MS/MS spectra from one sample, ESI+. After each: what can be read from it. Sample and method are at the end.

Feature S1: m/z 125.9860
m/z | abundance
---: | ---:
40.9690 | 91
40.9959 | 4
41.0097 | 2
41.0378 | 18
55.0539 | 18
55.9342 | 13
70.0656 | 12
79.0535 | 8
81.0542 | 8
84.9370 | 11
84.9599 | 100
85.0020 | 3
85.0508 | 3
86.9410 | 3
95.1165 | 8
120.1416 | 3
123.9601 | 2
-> Likely inorganic or metal-containing ion. RT 83 s.

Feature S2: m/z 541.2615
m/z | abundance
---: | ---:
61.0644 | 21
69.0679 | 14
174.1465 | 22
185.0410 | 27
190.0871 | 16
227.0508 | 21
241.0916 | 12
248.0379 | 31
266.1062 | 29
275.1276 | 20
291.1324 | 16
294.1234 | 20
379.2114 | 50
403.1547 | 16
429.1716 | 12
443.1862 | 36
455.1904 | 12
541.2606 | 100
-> Small ions: 61.0644 C3H9O+. RT 95 s.

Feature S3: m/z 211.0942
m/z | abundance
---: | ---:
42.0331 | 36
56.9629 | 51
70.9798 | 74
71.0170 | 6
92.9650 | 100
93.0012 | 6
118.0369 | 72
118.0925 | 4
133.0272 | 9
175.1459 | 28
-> Tentative composition C9H16NaO4+. A better scan would help confirm this. Some main peaks are unassigned, so the spectrum may be mixed. RT 93 s.

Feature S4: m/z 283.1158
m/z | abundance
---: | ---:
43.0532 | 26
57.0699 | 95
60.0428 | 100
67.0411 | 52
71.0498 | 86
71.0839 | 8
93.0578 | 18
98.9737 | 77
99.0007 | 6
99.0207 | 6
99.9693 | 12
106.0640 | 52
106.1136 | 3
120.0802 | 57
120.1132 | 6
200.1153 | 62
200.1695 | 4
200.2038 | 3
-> Small ions: 120.1132 C4H14N3O+, 120.0802 C8H10N+, 71.0498 C4H7O+, 57.0699 C4H9+, 43.0532 C3H7+. RT 97 s.

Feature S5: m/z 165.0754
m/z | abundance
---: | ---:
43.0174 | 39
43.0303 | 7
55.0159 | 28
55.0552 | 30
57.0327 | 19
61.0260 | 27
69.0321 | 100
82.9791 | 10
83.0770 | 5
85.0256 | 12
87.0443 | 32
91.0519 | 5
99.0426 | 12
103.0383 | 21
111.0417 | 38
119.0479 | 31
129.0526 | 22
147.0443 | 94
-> C6H13O5+; most likely C6H12O5 as [M+H]+. No structure assigned. RT 89 s.

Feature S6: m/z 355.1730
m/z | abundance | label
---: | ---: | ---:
85.0282 | 5 | C4H5O2+
113.0223 | 4 | C5H5O3+
127.0379 | 3 | C6H7O3+
160.0876 | 3 | 
185.8941 | 5 | 
194.0666 | 3 | 
201.0059 | 3 | 
201.0369 | 50 | C6H10NaO6+
202.0381 | 4 | 
203.0514 | 31 | C6H12NaO6+
216.1198 | 5 | 
217.0114 | 5 | 
234.0432 | 3 | 
275.2842 | 2 | 
281.1396 | 2 | C15H21O5+ loss of CH7NaO2
305.1285 | 3 | 
353.2233 | 3 | 
355.1707 | 100 | C16H28NaO7+ precursor
-> Tentative composition C16H28NaO7+. RT 83 s.

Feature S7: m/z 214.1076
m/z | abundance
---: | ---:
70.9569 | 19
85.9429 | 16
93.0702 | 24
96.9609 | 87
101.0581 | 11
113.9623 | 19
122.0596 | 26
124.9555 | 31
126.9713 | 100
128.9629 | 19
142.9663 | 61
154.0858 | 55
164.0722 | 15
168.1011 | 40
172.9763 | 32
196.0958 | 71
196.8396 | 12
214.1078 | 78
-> Tentative composition C10H16NO4+. Some main peaks are unassigned, so the spectrum may be mixed. RT 87 s.

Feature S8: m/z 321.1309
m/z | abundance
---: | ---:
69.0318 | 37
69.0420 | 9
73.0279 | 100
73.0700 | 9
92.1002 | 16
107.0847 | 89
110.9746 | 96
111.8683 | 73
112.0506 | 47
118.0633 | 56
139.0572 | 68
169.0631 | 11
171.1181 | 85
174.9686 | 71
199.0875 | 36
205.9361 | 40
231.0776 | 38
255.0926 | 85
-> Composition C15H22NaO6+; not identified further. This ion alone may not settle the call. RT 90 s.

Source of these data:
Source: Thapsia garganica
Preparation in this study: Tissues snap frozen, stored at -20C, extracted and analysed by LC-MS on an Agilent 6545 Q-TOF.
Study: Thapsia Chemical Defense
Keywords: Thapsia, Chemical defense, Thapsigargin, Nortrilobolide
MassIVE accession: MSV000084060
